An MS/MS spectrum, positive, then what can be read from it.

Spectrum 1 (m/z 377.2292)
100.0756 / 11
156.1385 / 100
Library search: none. Tentative formulas, best first: C17H33N2O7+ (score 0.13, explains 73%). It comes off at 342 s.

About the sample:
Mass spectrometer: Q-Exactive
Study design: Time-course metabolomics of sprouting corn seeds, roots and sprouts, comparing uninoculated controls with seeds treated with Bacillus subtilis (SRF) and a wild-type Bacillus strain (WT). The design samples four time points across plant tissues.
Sample: run type: blank
Dataset: Corn Time Laps II
Accession: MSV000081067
